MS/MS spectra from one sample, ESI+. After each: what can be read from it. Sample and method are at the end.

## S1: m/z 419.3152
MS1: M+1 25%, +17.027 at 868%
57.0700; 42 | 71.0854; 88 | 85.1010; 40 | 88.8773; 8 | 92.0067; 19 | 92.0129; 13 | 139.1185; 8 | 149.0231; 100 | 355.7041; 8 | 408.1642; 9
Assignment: Ion C26H43O4+, likely [M+H]+ of C26H42O4; structure open. Likely class: Benzene and substituted derivatives. RT 27.7 min. Collision energy 30.
Peak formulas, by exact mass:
57.0700 C4H9+
71.0854 C5H11+
85.1010 C6H13+
149.0231 C8H5O3+
Candidates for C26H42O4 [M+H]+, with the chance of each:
Diisononyl phthalate, CC(C)CCCCCCOC(=O)c1ccccc1C(=O)OCCCCCCC(C)C, p=30%
Bis(3,5,5-trimethylhexyl) phthalate, CC(CCOC(=O)c1ccccc1C(=O)OCCC(C)CC(C)(C)C)CC(C)(C)C, p=5%
bis(2,4-dimethylheptyl) benzene-1,2-dicarboxylate, CCCC(C)CC(C)COC(=O)c1ccccc1C(=O)OCC(C)CC(C)CCC, p=3%
something else, p=62%

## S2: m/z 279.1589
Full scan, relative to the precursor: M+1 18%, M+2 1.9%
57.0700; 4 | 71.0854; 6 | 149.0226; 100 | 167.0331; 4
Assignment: [M+H]+ of C16H22O4; best candidate, uncertain: MEHP, CCCCC(CC)COC(=O)c1ccccc1C(=O)O. Likely class: Benzene and substituted derivatives. RT 27.7 min. Collision energy 30.
Peak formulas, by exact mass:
57.0700 C4H9+
71.0854 C5H11+
149.0226 C8H5O3+
Candidates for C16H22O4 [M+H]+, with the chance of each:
MEHP, CCCCC(CC)COC(=O)c1ccccc1C(=O)O, p=66%
Octyl hydrogen phthalate, CCCCCCCCOC(=O)c1ccccc1C(=O)O, p=4%
something else, p=30%

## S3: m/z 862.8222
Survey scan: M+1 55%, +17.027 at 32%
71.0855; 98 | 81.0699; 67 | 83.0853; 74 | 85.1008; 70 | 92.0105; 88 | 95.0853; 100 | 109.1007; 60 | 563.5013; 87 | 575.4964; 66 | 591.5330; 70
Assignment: Ion formula probably C55H108NO5+. Likely class: Glycerolipids. A better scan would help confirm this. RT 27.7 min. Collision energy 30.
Peak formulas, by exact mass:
71.0855 C5H11+
81.0699 C6H9+
83.0853 C6H11+
85.1008 C6H13+
95.0853 C7H11+
109.1007 C8H13+
563.5013 C36H67O4+
591.5330 C38H71O4+

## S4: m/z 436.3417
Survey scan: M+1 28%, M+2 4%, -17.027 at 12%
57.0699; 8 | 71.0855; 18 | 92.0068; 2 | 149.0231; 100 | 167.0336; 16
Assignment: Ion C26H46NO4+, likely [M+NH4]+ of C26H42O4; structure open. RT 27.7 min. Collision energy 30.
Peak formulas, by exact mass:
57.0699 C4H9+
71.0855 C5H11+
149.0231 C8H5O3+
167.0336 C8H7O4+
Candidates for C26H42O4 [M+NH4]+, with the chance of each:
Dinonyl phthalate, CCCCCCCCCOC(=O)c1ccccc1C(=O)OCCCCCCCCC, p=11%
Octyl decyl phthalate, CCCCCCCCCCOC(=O)c1ccccc1C(=O)OCCCCCCCC, p=5%
1-O-heptyl 2-O-undecyl benzene-1,2-dicarboxylate, CCCCCCCCCCCOC(=O)c1ccccc1C(=O)OCCCCCCC, p=4%
bis(2-ethylheptyl) benzene-1,2-dicarboxylate, CCCCCC(CC)COC(=O)c1ccccc1C(=O)OCC(CC)CCCCC, p=3%
something else, p=77%

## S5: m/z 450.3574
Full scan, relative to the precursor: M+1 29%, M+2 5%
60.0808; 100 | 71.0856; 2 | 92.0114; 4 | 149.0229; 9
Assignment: Composition C27H48NO4+; not identified further. A better scan would help confirm this. RT 27.6 min. Collision energy 30.
Peak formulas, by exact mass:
60.0808 C3H10N+
149.0229 C8H5O3+

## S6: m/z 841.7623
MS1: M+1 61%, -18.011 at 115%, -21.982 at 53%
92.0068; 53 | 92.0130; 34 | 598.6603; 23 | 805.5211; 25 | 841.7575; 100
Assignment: Composition C53H102NaO5+; not identified further. Another ion of the same compound would help confirm this. RT 27.7 min. Collision energy 30.

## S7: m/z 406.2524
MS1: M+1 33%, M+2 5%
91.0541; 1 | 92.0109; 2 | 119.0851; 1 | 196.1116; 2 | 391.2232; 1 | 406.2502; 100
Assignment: [M+H]+ of C30H31N; best candidate, uncertain: diAMS, CC(C)(c1ccccc1)c1ccc(Nc2ccc(C(C)(C)c3ccccc3)cc2)cc1. RT 27.7 min. Collision energy 30.
Peak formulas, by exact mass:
91.0541 C7H7+
119.0851 C9H11+
196.1116 C14H14N+
406.2502 C30H32N+ (precursor)
Candidates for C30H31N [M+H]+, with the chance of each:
diAMS, CC(C)(c1ccccc1)c1ccc(Nc2ccc(C(C)(C)c3ccccc3)cc2)cc1, p=68%
something else, p=32%

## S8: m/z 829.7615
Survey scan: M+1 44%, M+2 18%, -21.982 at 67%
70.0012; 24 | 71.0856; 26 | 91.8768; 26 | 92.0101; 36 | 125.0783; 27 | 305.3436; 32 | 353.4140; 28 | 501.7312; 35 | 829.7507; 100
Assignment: Ion formula probably C52H102NaO5+. Another ion of the same compound would help confirm this. RT 27.7 min. Collision energy 30.

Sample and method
Species: Mus musculus
Instrument: Thermo Q Exactive Orbitrap
Sample: treatment: branched-chain fatty acid mix (iso-FA 16:0, iso-FA 17:0, anteiso-FA 17:0); dose: 100 uM; genotype: wild type; strain: 3T3-L1; time: 96 h; material: differentiated adipocytes (cultured cells)
Data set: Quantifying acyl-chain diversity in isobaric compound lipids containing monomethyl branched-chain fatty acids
